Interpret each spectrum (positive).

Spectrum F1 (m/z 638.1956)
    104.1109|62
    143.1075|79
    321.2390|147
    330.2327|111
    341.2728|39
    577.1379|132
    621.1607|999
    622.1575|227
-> Tentative composition C32H32NO13+. Observed at 159 s.
Peak formulas, by exact mass: 143.1075 C8H15O2+; 621.1607 C32H29O13+ (NH3 lost); 622.1575 C31H28NO13+ (CH4 lost)

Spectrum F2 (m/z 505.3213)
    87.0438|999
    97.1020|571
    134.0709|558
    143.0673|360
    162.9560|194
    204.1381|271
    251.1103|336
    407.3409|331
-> Mass differences fit H3PO4 to 407.3409. Low-mass fragments fit 97.1020 C7H13+, 87.0438 C4H7O2+. Observed at 188 s.

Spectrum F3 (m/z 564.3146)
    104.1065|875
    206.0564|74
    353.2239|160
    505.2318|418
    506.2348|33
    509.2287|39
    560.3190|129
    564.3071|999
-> Tentative composition C30H47NO7P+. Observed at 189 s.
Peak formulas, by exact mass: 104.1065 C5H14NO+; 206.0564 C7H13NO4P+; 505.2318 C27H38O7P+ (C3H9N lost); 564.3071 C30H47NO7P+ (precursor)

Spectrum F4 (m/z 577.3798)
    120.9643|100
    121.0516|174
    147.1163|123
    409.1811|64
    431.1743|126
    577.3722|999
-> Tentative composition C34H49N4O4+. Observed at 205 s.
Peak formulas, by exact mass: 121.0516 C5H5N4+; 147.1163 C11H15+; 577.3722 C34H49N4O4+ (precursor)

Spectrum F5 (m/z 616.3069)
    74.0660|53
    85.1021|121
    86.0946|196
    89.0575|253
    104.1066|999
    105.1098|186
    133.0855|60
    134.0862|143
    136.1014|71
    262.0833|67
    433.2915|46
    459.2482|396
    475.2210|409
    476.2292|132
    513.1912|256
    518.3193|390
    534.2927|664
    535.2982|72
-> Low-mass fragments fit 104.1066 C5H14NO+, 85.1021 C6H13+. Observed at 215 s.

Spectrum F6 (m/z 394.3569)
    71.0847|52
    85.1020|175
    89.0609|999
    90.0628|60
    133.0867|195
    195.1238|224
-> Ion C21H48NO5+, likely [M+NH4]+ of C21H44O5; structure open. Observed at 216 s.

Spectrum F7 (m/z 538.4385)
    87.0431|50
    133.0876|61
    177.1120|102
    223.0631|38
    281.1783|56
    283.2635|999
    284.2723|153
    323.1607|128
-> [M+NH4]+ of C28H56O8; probably CCCCCCCCCCCCCCCC(=O)OCCOCCOCCOCCOCCOCCO or a near isomer. Class: Fatty Acyls. Observed at 249 s.
Peak formulas, by exact mass: 87.0431 C4H7O2+; 283.2635 C18H35O2+
Chance of each structure for C28H56O8 [M+NH4]+: CCCCCCCCCCCCCCCC(=O)OCCOCCOCCOCCOCCOCCO, p=70%; other, p=30%

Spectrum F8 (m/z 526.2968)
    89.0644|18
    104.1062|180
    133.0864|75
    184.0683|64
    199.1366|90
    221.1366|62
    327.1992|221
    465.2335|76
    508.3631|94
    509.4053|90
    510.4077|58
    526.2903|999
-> Tentative composition C27H45NO7P+. The call may need more than this one scan. Observed at 252 s.
Peak formulas, by exact mass: 104.1062 C5H14NO+; 199.1366 C14H17N+•; 327.1992 C24H25N+•; 526.2903 C27H45NO7P+ (precursor)

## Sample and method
MS platform: 6560 Q-TOF LC/MS
Study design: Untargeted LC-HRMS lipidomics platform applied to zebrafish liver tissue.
Sample metadata: run type: pooled QC
Data set: Lipidomics of zebrafish liver tissues
Tags: lipidomics
